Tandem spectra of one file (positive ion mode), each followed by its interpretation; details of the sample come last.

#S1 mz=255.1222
m/z 195.1014 999 C11H15O3+ loss of C2H4O2, 135.0804 309 C9H11O+, 128.9535 220, 80.9483 209, 111.0442 155 C6H7O2+, 140.0680 117, 97.0652 104 C6H9O+, 120.9871 101, 82.9453 98, 177.0908 92 C11H13O2+ loss of C2H6O3, 237.1121 87 C13H17O4+ loss of H2O, 81.0703 86 C6H9+, 196.1046 85, 62.9823 85, 109.1014 83 C8H13+, 121.1011 83 C9H13+, 219.1371 72, 186.9216 70, 128.1036 68, 115.0676 67, 97.8640 64, 115.9630 64, 58.0345 55.
What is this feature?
C13H19O5+; most likely C13H18O5 as [M+H]+. No structure assigned. (p = 0.82). Eluted at 3.6 min.

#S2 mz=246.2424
m/z 246.2423 999 precursor, 124.0869 151, 88.0761 68, 106.0864 53, 228.2318 47 C14H30NO+ loss of H2O, 70.0657 28, 102.0916 26, 57.0705 18 C4H9+, 229.2349 10, 125.0900 7, 71.0861 7 C5H11+, 85.1015 5.
Annotation?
The ion is C14H32NO2+. (p = 1.00). Eluted at 3.8 min.

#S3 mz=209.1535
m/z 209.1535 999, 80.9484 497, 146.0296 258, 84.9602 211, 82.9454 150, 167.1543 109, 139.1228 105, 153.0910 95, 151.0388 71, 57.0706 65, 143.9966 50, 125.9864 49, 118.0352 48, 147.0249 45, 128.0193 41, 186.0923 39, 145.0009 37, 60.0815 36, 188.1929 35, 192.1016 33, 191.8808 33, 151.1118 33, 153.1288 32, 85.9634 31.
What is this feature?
The ion is C13H21O2+. This scan alone may not settle the call. Much of the strong signal is not assigned to this ion. Eluted at 3.7 min.

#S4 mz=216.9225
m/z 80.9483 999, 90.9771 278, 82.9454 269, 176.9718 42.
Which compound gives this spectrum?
Probably not a sample metabolite as such: salt cluster ion, C2O2ClF3Na3+. (p = 0.97). Eluted at 3.7 min.

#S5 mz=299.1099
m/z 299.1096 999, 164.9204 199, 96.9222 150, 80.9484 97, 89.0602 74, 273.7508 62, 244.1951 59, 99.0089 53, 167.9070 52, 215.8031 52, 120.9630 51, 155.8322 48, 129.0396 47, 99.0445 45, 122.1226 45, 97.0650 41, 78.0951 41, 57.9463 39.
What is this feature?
The ion is C12H20NaO7+. Another ion of the same compound would help confirm this. Eluted at 3.6 min.

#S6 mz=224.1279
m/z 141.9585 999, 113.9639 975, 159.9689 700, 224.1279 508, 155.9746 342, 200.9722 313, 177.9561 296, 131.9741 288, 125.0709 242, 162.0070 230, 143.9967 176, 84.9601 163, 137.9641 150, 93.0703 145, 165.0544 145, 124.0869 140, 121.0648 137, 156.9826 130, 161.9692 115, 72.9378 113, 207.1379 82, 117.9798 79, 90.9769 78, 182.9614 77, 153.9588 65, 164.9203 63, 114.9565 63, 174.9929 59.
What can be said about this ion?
Best ion formula, uncertain: C12H18NO3+. The call may need more than this one scan. Much of the strong signal is not assigned to this ion. Eluted at 3.6 min.

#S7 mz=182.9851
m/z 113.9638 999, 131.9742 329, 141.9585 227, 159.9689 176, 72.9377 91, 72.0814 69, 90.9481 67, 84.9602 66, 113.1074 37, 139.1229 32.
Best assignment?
Reads as inorganic or metal-containing ion. (p = 0.80). Eluted at 3.7 min.

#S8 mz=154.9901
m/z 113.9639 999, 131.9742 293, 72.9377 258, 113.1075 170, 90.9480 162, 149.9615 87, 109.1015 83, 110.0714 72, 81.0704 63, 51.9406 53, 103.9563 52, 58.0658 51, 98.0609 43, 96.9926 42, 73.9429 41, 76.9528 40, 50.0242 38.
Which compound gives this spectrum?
Reads as inorganic or metal-containing ion. (p = 0.80). Eluted at 3.8 min.

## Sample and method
Organism or sample type: Homo sapiens
MS platform: Q Exactive
Material: blood plasma
Data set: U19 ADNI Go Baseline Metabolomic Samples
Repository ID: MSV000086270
